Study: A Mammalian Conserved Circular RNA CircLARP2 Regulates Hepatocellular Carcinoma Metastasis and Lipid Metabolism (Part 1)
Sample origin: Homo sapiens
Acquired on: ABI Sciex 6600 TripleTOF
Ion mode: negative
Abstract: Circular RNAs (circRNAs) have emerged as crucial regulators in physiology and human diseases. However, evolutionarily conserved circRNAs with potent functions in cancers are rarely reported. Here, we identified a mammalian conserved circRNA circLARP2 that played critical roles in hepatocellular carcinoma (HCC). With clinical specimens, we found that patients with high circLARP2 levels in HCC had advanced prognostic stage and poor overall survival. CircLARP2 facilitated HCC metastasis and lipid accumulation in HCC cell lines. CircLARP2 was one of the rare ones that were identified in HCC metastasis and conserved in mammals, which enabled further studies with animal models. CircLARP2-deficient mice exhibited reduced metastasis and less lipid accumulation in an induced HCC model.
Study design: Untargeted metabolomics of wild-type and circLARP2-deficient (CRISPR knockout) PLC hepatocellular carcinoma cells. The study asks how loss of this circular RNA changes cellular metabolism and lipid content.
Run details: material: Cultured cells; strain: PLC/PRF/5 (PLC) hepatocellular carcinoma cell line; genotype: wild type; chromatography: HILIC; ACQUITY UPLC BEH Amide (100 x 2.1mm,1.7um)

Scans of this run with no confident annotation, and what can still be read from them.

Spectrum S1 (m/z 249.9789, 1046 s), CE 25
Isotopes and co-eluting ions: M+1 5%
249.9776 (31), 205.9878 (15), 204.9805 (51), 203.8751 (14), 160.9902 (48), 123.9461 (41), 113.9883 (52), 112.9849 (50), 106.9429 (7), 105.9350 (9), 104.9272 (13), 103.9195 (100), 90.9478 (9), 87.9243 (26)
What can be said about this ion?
Likely inorganic or metal-containing ion.

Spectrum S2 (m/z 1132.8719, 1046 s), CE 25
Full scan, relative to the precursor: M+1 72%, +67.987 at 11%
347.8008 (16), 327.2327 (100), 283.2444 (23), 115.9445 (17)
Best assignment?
Likely formula C70H120NO8P ([M-H]-, ion C70H119NO8P-).
Peak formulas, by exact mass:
283.2444: C21H31-
327.2327: C15H36O5P-

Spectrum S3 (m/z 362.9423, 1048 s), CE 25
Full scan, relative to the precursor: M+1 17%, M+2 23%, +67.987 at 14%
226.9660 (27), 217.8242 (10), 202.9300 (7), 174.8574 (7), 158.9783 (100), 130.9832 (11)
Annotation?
Likely inorganic or metal-containing ion.

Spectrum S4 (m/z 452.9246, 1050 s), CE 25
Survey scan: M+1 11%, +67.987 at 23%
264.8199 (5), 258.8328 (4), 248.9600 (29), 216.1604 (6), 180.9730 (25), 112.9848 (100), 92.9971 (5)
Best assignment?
Likely inorganic or metal-containing ion.

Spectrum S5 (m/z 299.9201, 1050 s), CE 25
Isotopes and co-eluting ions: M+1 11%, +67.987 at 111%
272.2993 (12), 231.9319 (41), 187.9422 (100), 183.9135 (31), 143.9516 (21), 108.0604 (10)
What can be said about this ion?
Likely inorganic or metal-containing ion.

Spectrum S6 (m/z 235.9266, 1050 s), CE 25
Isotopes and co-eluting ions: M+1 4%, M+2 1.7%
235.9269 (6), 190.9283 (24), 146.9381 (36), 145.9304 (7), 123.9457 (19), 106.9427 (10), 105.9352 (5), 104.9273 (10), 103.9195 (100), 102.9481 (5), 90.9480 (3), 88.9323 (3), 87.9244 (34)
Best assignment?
Likely inorganic or metal-containing ion.

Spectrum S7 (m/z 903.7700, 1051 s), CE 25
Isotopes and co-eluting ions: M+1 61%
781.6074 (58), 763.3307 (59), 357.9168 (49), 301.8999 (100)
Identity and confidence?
Ion formula probably C56H103O8-. Much of the strong signal is not assigned to this ion.

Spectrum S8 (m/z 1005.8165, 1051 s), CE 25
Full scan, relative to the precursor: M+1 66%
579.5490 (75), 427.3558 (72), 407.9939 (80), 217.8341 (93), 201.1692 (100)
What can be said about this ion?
Ion formula probably C64H109O8-.

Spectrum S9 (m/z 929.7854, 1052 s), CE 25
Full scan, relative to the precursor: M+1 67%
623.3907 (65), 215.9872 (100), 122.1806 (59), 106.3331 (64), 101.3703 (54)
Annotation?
Ion formula probably C58H105O8-. A better scan would help confirm this. Much of the strong signal is not assigned to this ion.

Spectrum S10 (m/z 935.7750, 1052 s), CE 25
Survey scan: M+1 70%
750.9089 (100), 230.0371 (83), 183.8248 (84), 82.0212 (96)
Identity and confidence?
Ion formula probably C60H103O7-. Much of the strong signal is not assigned to this ion.

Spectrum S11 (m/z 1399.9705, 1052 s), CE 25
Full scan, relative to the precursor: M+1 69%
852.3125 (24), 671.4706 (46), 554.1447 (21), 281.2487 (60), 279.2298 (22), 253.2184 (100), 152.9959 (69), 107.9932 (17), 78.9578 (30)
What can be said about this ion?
Ion formula probably C77H141O17P2-. A better scan would help confirm this.
Peak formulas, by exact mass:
152.9959: C3H6O5P-
253.2184: C16H29O2-
281.2487: C18H33O2-

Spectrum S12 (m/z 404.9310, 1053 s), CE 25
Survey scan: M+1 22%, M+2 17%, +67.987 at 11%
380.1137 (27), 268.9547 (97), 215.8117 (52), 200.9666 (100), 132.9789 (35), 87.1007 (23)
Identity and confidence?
Likely inorganic or metal-containing ion.

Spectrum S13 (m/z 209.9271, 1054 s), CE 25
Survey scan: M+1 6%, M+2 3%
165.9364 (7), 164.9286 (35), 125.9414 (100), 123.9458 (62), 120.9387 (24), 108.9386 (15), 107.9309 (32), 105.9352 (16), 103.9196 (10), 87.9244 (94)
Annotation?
Likely inorganic or metal-containing ion.

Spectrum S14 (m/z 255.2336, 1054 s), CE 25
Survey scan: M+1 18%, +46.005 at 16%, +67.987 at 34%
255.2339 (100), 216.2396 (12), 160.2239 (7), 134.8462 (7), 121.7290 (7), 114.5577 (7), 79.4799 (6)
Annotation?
Ion formula probably C16H31O2-. A better scan would help confirm this.

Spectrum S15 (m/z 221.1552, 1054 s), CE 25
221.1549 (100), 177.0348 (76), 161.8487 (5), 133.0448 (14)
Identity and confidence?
Composition C14H21O2-; not identified further. May be an in-source fragment. The spectrum may be mixed.
